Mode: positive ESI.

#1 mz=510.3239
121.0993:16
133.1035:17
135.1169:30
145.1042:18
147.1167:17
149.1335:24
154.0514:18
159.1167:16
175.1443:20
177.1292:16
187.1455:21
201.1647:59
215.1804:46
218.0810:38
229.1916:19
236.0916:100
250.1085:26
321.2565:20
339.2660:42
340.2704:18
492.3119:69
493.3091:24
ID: Tentative composition C31H44NO5+. tR 383 s.
Annotated peaks: 492.3119: C31H42NO4+ (loss of H2O); 236.0916: C12H14NO4+; 218.0810: C12H12NO3+; 215.1804: C16H23+; 201.1647: C15H21+; 159.1167: C12H15+; 149.1335: C11H17+; 147.1167: C11H15+; 135.1169: C10H15+
Possible structures for C31H45NO6 [M+H-H2O]+ (probability): CC(CCC(=O)Nc1ccc(O)c(C(=O)O)c1)C1CCC2C3CCC4CC(O)CCC4(C)C3CC(O)C12C (in silico) 20%; not listed 80%

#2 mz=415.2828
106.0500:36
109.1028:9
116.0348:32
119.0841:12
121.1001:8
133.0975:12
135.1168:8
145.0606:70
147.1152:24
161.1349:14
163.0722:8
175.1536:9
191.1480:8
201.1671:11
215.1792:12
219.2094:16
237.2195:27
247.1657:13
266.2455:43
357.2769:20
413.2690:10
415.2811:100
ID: Tentative composition C24H40NaO4+. A better scan would help confirm this. tR 409 s.

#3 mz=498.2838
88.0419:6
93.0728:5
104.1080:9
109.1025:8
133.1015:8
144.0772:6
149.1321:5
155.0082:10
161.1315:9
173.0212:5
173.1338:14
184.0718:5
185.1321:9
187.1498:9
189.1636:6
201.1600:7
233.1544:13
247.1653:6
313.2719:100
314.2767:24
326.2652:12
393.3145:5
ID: Composition C22H45NO9P+; not identified further. A better scan would help confirm this. tR 417 s.

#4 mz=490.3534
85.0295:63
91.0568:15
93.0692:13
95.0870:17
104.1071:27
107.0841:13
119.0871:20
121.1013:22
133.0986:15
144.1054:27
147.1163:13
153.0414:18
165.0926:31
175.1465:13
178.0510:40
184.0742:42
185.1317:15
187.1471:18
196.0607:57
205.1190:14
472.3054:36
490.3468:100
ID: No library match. Formula: undetermined. Fragments with one fitting formula: 121.1013 C9H13+, 104.1071 C5H14NO+. Commonly read as 104.1071 (choline), though other structures fit. tR 386 s.

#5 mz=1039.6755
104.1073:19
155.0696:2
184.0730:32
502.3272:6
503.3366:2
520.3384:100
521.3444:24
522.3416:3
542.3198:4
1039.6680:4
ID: Tentative composition C52H101N2O14P2+. Much of the strong signal is not assigned to this ion. tR 415 s.

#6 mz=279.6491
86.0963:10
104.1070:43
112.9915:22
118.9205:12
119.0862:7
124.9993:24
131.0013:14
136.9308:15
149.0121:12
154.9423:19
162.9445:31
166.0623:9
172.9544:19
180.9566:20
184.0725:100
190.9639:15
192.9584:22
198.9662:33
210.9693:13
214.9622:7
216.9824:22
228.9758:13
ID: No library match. Formula: undetermined. tR 414 s.

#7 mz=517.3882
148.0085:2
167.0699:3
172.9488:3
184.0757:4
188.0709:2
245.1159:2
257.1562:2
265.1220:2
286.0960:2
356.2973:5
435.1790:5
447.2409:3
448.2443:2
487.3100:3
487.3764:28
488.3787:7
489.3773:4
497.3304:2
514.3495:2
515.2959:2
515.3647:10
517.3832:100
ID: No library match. Formula: undetermined. Mass differences fit CH2O to 487.3764. tR 389 s.

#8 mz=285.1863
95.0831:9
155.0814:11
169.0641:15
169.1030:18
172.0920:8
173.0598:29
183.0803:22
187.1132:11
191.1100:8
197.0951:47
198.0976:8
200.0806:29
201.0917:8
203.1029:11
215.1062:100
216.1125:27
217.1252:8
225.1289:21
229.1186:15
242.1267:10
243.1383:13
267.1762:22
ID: Tentative composition C19H25O2+. May be an in-source fragment. tR 413 s.

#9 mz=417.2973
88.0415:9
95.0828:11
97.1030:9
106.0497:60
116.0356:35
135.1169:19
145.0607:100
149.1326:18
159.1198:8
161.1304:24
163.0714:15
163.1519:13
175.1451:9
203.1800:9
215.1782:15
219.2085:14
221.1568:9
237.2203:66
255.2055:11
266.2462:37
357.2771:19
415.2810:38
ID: Ion C21H41N2O6+, likely [M+H]+ of C21H40N2O6; structure open. tR 410 s.

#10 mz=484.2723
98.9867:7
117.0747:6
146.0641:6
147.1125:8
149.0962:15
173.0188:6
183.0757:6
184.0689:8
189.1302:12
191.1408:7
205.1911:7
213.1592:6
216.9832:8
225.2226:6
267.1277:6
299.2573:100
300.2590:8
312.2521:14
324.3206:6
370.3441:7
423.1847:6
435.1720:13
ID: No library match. Formula: undetermined. Fragments with one fitting formula: 149.0962 C10H13O+, 147.1125 C6H15N2O2+. tR 382 s.

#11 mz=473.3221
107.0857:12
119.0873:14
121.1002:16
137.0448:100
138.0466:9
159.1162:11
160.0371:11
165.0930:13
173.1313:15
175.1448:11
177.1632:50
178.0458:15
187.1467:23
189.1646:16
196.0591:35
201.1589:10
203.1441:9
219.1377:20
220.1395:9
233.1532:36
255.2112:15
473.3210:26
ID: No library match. Formula: undetermined. Fragments with one fitting formula: 107.0857 C8H11+. tR 388 s.

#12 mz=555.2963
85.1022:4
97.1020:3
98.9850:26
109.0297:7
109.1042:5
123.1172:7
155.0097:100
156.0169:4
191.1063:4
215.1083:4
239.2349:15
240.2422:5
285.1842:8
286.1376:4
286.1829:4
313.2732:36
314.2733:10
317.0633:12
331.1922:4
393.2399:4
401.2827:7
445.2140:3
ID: Probably LPI 16:0, C25H49O12P, as [M+H-H2O]+. tR 413 s.
Annotated peaks: 401.2827: C22H42O4P+ (loss of C3H6O7); 393.2399: C19H38O6P+ (loss of C6H10O5); 317.0633: C9H18O10P+; 313.2732: C19H37O3+; 285.1842: C19H25O2+; 191.1063: C12H15O2+; 155.0097: C3H8O5P+; 123.1172: C9H15+; 98.9850: H4O4P+

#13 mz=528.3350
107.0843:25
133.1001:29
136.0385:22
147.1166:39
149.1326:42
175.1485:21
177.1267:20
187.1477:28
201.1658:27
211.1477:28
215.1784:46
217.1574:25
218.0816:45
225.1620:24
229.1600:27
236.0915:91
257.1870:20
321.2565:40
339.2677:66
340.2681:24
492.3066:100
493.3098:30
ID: Ion C31H46NO6+, likely [M+H]+ of C31H45NO6; structure open. tR 387 s.

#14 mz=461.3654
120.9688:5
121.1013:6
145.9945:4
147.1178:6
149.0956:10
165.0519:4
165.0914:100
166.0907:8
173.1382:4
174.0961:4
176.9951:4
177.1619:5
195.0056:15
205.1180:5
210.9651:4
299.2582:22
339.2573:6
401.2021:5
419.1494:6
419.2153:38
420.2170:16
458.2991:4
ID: Tentative composition C29H49O4+. tR 387 s.
Annotated peaks: 299.2582: C18H35O3+ (loss of C11H14O); 165.0914: C10H13O2+; 149.0956: C10H13O+; 147.1178: C11H15+; 121.1013: C9H13+
Possible structures for C29H48O4 [M+H]+ (probability): 13'-carboxy-alpha-tocopherol, Cc1c(C)c2c(c(C)c1O)CCC(C)(CCCC(C)CCCC(C)CCCC(C)C(=O)O)O2 52%; not listed 48%

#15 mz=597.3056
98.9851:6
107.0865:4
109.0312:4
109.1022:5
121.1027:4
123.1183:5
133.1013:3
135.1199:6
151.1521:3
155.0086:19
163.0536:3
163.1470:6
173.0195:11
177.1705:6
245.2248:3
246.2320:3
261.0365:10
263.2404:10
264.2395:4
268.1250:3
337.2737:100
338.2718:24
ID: Tentatively the lipid LPI 18:2 (C27H49O12P, [M+H]+). A better scan would help confirm this. tR 391 s.
Annotated peaks: 337.2737: C21H37O3+; 261.0365: C6H14O9P+; 107.0865: C8H11+; 98.9851: H4O4P+

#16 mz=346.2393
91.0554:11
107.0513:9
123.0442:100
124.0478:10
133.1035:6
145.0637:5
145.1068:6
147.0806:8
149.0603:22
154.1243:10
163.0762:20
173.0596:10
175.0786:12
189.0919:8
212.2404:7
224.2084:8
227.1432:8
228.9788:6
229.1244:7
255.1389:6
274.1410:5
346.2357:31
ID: Composition C21H32NO3+; not identified further. A better scan would help confirm this. tR 387 s.
Annotated peaks: 346.2357: precursor; 227.1432: C16H19O+ (loss of C5H13NO2); 189.0919: C12H13O2+ (loss of C9H19NO); 173.0596: C11H9O2+ (loss of C10H23NO); 163.0762: C10H11O2+ (loss of C11H21NO); 149.0603: C9H9O2+ (loss of C12H23NO); 147.0806: C10H11O+ (loss of C11H21NO2); 123.0442: C7H7O2+

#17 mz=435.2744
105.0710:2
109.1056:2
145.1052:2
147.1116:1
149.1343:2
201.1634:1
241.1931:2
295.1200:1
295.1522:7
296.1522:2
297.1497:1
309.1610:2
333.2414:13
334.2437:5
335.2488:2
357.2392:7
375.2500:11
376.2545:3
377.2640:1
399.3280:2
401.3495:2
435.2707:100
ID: Tentative composition C23H40NaO6+. A better scan would help confirm this. tR 395 s.
Annotated peaks: 435.2707: precursor; 375.2500: C21H36NaO4+ (loss of C2H4O2); 357.2392: C21H34NaO3+ (loss of C2H6O3); 333.2414: C21H33O3+ (loss of C2H7NaO3); 295.1522: C14H24NaO5+ (loss of C9H16O); 201.1634: C15H21+

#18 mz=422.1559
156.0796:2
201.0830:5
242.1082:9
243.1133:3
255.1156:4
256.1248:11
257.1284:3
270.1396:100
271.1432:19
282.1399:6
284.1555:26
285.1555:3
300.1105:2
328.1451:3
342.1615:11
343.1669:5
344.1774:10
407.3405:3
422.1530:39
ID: Tentatively CC(C)c1nc(N(C)S(C)(=O)=O)nc(-c2ccc(F)cc2)c1C=CC1OCCO1 or a related isomer (C20H24FN3O4S, [M+H]+). tR 397 s.
Annotated peaks: 422.1530: precursor; 344.1774: C19H23FN3O2+ (loss of CH2O2S); 342.1615: C19H21FN3O2+ (loss of CH4O2S); 284.1555: C17H19FN3+ (loss of C3H6O4S); 282.1399: C17H17FN3+ (loss of C3H8O4S); 270.1396: C16H17FN3+ (loss of C4H8O4S); 256.1248: C15H15FN3+ (loss of C5H10O4S); 242.1082: C14H13FN3+ (loss of C6H12O4S); 201.0830: C12H10FN2+

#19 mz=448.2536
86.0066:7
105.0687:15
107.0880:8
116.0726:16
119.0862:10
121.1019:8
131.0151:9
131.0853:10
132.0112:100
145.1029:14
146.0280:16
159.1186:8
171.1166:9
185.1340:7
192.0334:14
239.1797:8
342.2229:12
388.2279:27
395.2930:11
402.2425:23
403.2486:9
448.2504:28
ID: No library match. Formula: undetermined. Fragments with one fitting formula: 171.1166 C13H15+, 131.0853 C10H11+. tR 382 s.

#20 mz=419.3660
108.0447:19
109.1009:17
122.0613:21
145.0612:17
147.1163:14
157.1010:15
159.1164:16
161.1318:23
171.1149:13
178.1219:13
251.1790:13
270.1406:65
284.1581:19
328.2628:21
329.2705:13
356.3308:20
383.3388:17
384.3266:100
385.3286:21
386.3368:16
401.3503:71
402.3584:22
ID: Tentative composition C26H47N2O2+. A better scan would help confirm this. tR 402 s.

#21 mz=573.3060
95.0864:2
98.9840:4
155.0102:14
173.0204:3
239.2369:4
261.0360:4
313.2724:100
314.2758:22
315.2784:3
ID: Composition C25H50O12P+; not identified further. tR 412 s.

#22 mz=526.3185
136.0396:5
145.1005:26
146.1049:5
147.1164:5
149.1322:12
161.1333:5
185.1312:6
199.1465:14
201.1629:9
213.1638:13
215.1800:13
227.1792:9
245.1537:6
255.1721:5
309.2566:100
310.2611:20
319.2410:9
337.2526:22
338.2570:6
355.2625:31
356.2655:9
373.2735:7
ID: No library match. Formula: undetermined. Fragments with one fitting formula: 149.1322 C11H17+, 147.1164 C11H15+. tR 395 s.

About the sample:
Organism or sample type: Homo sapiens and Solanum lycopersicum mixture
Acquired on: maXis
Study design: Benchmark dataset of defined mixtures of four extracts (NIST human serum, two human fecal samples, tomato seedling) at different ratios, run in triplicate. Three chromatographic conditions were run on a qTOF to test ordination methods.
Sample: serum percent: 0; extract: 70/30 methanol/water, SPE Oasis HLB; material: mixture of human serum (NIST SRM 1950), human fecal extracts and tomato seedling extract
Dataset: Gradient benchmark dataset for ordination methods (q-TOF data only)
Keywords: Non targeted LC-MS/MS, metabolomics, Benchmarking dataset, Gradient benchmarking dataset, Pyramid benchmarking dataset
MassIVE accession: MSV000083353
